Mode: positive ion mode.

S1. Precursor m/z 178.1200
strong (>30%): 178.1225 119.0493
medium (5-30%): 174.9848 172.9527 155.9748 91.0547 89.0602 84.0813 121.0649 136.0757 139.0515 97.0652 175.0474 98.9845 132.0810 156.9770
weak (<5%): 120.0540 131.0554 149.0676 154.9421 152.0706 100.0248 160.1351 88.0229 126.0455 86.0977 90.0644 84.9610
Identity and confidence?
Tentative composition C9H17NNaO+. Another ion of the same compound would help confirm this. Elutes at 0.5 min.

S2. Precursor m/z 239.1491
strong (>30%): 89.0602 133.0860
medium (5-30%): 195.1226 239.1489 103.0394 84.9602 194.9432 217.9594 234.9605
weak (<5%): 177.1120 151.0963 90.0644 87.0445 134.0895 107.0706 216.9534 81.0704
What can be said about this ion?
[M+H]+ of C10H22O6; probably pentaethylene glycol, OCCOCCOCCOCCOCCO or a near isomer. Elutes at 0.5 min.
Ranked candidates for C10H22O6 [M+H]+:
- 42% pentaethylene glycol, OCCOCCOCCOCCOCCO
- 58% other

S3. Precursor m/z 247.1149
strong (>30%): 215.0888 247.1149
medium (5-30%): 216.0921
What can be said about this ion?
Tentative composition C9H20NaO6+. Elutes at 0.5 min.

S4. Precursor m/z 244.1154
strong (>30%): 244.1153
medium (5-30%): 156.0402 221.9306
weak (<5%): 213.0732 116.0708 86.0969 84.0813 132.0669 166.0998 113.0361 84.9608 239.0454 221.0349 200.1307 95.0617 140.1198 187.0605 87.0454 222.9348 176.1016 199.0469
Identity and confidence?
Losses from the precursor: CH5N to 213.0732. By mass alone: 116.0708 C5H10NO2+, 95.0617 C5H7N2+, 87.0454 C4H7O2+, 86.0969 C5H12N+, 84.0813 C5H10N+. Often a marker: 86.0969 (leucine or isoleucine immonium), 84.0813 (lysine or pipecolate immonium); isomers are possible. Elutes at 0.5 min.

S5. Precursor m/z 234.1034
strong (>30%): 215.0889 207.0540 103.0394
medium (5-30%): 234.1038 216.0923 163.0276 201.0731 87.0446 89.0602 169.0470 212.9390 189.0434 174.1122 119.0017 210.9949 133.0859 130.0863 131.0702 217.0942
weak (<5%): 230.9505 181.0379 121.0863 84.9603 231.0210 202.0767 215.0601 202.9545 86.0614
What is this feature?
By mass alone: 89.0602 C4H9O2+, 87.0446 C4H7O2+. Often a marker: 89.0602 (polyethylene glycol unit); isomers are possible. Elutes at 0.5 min.

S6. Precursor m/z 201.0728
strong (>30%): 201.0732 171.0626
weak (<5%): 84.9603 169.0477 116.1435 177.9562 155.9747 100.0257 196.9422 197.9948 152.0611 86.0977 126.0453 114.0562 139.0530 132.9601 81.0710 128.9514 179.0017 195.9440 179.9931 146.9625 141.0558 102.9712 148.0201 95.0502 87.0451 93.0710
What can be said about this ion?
Tentative composition C7H14NaO5+. The call may need more than this one scan. Elutes at 0.6 min.

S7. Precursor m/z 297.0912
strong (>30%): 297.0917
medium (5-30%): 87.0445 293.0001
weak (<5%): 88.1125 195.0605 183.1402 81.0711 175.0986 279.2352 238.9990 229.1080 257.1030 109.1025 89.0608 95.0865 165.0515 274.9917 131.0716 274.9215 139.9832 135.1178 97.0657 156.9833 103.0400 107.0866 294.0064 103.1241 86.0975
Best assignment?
Losses from the precursor: C5H8O4 to 165.0515. By mass alone: 135.1178 C10H15+, 109.1025 C8H13+, 107.0866 C8H11+, 95.0865 C7H11+, 89.0608 C4H9O2+, 88.1125 C5H14N+, 87.0445 C4H7O2+, 81.0711 C6H9+. Elutes at 0.6 min.

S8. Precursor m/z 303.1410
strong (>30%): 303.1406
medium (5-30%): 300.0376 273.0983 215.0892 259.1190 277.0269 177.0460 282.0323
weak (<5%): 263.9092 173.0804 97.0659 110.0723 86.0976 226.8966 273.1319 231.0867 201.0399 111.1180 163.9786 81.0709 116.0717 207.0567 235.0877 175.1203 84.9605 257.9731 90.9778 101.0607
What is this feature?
Losses from the precursor: CH2O to 273.1319. By mass alone: 116.0717 C5H10NO2+, 111.1180 C8H15+, 86.0976 C5H12N+, 81.0709 C6H9+. Elutes at 0.6 min.

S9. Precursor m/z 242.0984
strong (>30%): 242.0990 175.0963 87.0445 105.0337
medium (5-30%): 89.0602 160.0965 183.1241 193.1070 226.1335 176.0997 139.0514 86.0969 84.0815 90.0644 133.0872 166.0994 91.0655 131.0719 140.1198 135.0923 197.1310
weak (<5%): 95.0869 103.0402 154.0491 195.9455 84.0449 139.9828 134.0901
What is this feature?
Tentative composition C9H17NNaO5+. Another ion of the same compound would help confirm this. Elutes at 0.6 min.

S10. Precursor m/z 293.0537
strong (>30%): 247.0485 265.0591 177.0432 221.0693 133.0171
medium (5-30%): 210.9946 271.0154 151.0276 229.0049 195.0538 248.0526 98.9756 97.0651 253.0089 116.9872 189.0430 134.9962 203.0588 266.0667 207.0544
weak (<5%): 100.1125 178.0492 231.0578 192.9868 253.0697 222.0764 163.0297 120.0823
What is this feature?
Reads as calcium adduct ion (CaC9H17O8+). Elutes at 0.6 min.

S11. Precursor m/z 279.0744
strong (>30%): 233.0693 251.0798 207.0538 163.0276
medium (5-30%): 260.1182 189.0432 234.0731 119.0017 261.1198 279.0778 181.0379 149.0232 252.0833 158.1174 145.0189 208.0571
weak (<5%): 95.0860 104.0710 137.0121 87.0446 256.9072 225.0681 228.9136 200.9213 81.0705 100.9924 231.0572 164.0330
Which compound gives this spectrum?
Reads as metal adduct ion. Elutes at 0.6 min.

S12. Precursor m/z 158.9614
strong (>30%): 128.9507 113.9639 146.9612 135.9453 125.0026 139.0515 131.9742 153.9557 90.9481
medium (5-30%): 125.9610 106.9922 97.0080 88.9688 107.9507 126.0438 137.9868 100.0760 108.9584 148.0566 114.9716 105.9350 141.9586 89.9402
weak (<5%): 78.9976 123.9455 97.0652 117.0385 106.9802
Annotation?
Reads as inorganic or metal-containing ion. Elutes at 0.6 min.

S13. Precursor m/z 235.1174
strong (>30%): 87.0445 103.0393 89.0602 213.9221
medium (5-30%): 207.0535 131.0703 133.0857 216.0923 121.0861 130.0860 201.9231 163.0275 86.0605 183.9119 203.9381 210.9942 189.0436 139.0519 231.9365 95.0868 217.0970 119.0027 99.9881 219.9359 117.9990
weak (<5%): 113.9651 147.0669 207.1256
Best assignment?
Ion C10H19O6+, likely [M+H]+ of C10H18O6; structure open. Elutes at 0.6 min.

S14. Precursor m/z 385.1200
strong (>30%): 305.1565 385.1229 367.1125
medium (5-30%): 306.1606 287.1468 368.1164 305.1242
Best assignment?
Likely hexaethylene glycol monophosphate, O=P(O)(O)OCCOCCOCCOCCOCCOCCO (C12H27O10P, [M+Na]+). Likely class: Organic phosphoric acids and derivatives. Elutes at 0.6 min.
Ranked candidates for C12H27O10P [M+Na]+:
- 72% hexaethylene glycol monophosphate, O=P(O)(O)OCCOCCOCCOCCOCCOCCO
- 28% other

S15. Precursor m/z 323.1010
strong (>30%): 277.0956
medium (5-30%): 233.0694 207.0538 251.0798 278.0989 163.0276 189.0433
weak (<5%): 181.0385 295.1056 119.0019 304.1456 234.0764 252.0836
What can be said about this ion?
Reads as metal adduct ion. Elutes at 0.7 min.

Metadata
Organism: Homo sapiens
Instrument: Q Exactive
Preparation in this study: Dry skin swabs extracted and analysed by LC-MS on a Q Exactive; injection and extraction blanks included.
This injection: clinical group: post rupture; time: 6 days since placement; material: skin swab, left hip (dry swab)
Study: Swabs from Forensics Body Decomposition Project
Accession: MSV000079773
